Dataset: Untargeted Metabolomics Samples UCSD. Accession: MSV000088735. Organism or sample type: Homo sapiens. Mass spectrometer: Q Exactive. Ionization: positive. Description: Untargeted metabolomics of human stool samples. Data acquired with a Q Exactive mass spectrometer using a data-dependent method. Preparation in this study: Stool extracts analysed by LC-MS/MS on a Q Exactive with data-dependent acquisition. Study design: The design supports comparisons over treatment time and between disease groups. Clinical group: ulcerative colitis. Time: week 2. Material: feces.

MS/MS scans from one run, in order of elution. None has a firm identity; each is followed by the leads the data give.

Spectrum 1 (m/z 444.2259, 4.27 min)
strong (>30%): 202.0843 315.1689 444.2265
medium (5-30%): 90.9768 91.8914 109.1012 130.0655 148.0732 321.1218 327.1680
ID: Tentative composition C25H31N3NaO3+. This scan alone may not settle the call. Confidence 0.87.
Assigned peaks: m/z 444.2265 precursor; m/z 327.1680 C17H24N2NaO3+; m/z 321.1218 C17H18N2NaO3+; m/z 315.1689 C16H24N2NaO3+; m/z 202.0843 C10H13NNaO2+; m/z 148.0732 C7H11NNaO+; m/z 130.0655 C9H8N+; m/z 109.1012 C8H13+

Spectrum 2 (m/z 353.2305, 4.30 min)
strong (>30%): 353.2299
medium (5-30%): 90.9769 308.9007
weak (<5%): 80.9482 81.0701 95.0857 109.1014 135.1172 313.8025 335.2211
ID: Tentative composition C18H34NaO5+. This scan alone may not settle the call.

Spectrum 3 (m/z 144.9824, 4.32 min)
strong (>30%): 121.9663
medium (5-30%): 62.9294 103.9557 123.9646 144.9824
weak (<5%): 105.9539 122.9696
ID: Likely inorganic or metal-containing ion. Confidence 0.80.

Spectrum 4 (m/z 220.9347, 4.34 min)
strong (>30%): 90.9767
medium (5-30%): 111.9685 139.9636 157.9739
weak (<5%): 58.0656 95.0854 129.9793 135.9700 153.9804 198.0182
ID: Likely inorganic or metal-containing ion. Confidence 0.80.

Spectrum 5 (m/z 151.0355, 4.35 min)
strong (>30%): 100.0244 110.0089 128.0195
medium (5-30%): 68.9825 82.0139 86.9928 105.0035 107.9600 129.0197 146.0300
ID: Likely magnesium adduct ion: MgC5H7N2O2+. Confidence 0.79.

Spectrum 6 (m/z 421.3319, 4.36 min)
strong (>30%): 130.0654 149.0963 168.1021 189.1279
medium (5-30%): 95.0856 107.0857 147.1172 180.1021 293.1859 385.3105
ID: Tentative composition C26H45O4+. Confidence 0.88.
Assigned peaks: m/z 385.3105 C26H41O2+; m/z 189.1279 C13H17O+; m/z 149.0963 C10H13O+; m/z 147.1172 C11H15+; m/z 107.0857 C8H11+; m/z 95.0856 C7H11+

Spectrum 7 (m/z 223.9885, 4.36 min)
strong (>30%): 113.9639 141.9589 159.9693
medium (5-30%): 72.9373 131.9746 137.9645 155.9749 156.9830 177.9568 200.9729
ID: Likely inorganic or metal-containing ion. Confidence 0.80.

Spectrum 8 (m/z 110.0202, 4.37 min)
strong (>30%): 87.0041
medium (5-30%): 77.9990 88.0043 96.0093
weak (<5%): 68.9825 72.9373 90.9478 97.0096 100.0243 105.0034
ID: Likely magnesium adduct ion: MgC2H4N3O+. Confidence 0.91.

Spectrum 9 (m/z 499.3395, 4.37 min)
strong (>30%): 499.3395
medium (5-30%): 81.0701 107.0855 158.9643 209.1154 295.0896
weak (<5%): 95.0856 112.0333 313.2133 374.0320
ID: Fragments with one fitting formula: 107.0855 C8H11+, 95.0856 C7H11+, 81.0701 C6H9+.

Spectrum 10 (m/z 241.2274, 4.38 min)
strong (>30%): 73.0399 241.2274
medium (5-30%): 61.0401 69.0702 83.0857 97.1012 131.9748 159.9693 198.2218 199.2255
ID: Ion C14H29N2O+, likely [M+H]+ of C14H28N2O; structure open. Confidence 0.89.
Assigned peaks: m/z 241.2274 precursor; m/z 198.2218 C13H28N+; m/z 97.1012 C7H13+; m/z 83.0857 C6H11+; m/z 73.0399 C2H5N2O+; m/z 69.0702 C5H9+
Structure candidates for C14H28N2O [M+H]+, most likely first: 5,5-dipentyl-1,3-diazinan-2-one, CCCCCC1(CCCCC)CNC(=O)NC1, p=8%; 4-undecylimidazolidin-2-one, CCCCCCCCCCCC1CNC(=O)N1, p=8%; not listed, p=84%

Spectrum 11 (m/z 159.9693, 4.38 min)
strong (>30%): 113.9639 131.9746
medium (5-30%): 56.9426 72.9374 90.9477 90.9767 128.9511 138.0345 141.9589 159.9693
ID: Likely inorganic or metal-containing ion. Confidence 0.80.

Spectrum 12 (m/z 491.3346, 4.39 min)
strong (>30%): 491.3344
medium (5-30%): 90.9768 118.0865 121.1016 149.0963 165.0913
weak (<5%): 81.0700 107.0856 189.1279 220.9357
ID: Fragments with one fitting formula: 165.0913 C10H13O2+, 149.0963 C10H13O+, 121.1016 C9H13+, 118.0865 C5H12NO2+, 107.0856 C8H11+, 81.0700 C6H9+.

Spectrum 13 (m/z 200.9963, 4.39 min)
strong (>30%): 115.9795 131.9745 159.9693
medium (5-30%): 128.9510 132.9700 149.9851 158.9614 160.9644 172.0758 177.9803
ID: Likely inorganic or metal-containing ion. Confidence 0.80.

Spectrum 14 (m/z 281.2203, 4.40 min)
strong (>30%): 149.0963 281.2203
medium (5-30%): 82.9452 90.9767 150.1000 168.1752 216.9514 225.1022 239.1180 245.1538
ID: Fragments with one fitting formula: 168.1752 C11H22N+.

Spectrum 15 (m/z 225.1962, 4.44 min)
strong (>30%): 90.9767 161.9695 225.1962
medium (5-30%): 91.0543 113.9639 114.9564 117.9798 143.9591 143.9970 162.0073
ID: Tentative composition C13H25N2O+. The call may need more than this one scan. Much of the strong signal is not assigned to this ion.

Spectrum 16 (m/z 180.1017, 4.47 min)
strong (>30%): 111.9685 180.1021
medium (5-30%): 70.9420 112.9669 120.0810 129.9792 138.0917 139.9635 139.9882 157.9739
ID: Tentative composition C10H14NO2+. Much of the strong signal is not assigned to this ion.

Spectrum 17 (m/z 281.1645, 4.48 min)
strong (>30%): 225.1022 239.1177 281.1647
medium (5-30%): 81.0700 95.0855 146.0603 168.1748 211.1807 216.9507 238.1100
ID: Tentative composition C18H21N2O+. This scan alone may not settle the call. Confidence 0.72.
Assigned peaks: m/z 281.1647 precursor; m/z 239.1177 C15H15N2O+; m/z 238.1100 C15H14N2O+•; m/z 225.1022 C14H13N2O+; m/z 146.0603 C9H8NO+; m/z 95.0855 C7H11+; m/z 81.0700 C6H9+

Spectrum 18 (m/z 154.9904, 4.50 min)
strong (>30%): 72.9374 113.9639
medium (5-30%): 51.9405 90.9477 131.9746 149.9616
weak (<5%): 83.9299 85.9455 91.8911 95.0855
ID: Likely inorganic or metal-containing ion. Confidence 0.80.

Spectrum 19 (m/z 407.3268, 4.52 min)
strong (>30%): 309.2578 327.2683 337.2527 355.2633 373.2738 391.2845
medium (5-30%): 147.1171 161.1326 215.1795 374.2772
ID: Ion formula C24H43N2O3+; adduct and structure open. This scan alone may not settle the call. Much of the strong signal is not assigned to this ion.

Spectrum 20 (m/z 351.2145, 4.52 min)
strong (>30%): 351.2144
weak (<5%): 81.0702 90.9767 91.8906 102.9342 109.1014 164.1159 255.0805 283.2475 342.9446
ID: Ion formula C18H32NaO5+; adduct and structure open. This ion alone may not settle the call.

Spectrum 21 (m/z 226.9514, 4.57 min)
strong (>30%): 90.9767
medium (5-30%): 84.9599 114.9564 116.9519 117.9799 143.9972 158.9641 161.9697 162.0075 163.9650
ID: Likely inorganic or metal-containing ion. Confidence 0.80.

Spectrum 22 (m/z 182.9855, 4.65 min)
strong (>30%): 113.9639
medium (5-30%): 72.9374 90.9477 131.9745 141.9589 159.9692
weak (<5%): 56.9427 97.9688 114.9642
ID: Likely inorganic or metal-containing ion. Confidence 0.80.

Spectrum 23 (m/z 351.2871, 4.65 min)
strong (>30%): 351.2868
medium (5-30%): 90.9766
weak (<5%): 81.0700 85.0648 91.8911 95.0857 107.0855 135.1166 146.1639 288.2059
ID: Fragments with one fitting formula: 135.1166 C10H15+, 107.0855 C8H11+, 95.0857 C7H11+, 85.0648 C5H9O+, 81.0700 C6H9+.

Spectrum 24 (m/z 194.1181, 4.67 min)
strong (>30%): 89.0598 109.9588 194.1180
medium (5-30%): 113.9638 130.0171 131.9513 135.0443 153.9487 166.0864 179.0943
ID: Tentative composition C11H16NO2+.

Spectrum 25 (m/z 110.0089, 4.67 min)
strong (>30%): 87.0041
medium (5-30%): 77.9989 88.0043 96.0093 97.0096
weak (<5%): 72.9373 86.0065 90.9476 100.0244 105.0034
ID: Likely magnesium adduct ion: MgC3H4NO2+. Confidence 0.94.

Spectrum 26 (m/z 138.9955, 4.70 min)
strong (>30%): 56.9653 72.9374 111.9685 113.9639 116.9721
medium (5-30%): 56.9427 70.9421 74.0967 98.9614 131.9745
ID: Likely inorganic or metal-containing ion. Confidence 0.80.

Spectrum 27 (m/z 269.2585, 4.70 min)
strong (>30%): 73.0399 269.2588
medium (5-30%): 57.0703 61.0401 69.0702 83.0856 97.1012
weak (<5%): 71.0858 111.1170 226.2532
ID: Ion C16H33N2O+, likely [M+H]+ of C16H32N2O; structure open. Confidence 0.81.
Assigned peaks: m/z 269.2588 precursor; m/z 226.2532 C15H32N+; m/z 111.1170 C8H15+; m/z 97.1012 C7H13+; m/z 83.0856 C6H11+; m/z 73.0399 C2H5N2O+; m/z 71.0858 C5H11+; m/z 69.0702 C5H9+; m/z 57.0703 C4H9+

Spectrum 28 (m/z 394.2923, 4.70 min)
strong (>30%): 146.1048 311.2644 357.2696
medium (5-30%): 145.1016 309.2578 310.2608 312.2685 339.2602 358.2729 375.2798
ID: Fragments with one fitting formula: 145.1016 C11H13+.

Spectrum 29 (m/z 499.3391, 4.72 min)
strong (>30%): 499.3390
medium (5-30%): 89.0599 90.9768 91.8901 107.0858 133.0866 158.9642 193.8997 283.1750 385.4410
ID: Tentative composition C29H48NaO5+. This ion alone may not settle the call.

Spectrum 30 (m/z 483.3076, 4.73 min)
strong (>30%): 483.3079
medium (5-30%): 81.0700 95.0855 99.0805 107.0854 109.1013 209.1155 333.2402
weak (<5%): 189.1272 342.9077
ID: Fragments with one fitting formula: 109.1013 C8H13+, 107.0854 C8H11+, 99.0805 C6H11O+, 95.0855 C7H11+, 81.0700 C6H9+.

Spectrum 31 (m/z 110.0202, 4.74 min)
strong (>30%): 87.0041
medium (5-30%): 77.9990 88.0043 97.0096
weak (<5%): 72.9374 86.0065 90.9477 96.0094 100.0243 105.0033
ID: Likely magnesium adduct ion: MgC2H4N3O+. Confidence 0.91.

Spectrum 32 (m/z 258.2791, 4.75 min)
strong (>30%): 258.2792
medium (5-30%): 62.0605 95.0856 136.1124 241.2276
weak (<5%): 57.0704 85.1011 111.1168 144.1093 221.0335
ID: Ion formula C16H36NO+; adduct and structure open.

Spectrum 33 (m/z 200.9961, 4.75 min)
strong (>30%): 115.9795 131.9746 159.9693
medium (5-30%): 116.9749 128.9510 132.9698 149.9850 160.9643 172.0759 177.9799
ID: Likely inorganic or metal-containing ion. Confidence 0.80.

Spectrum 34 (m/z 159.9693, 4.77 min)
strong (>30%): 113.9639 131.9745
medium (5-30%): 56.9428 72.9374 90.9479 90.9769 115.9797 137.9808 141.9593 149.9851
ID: Likely inorganic or metal-containing ion. Confidence 0.80.
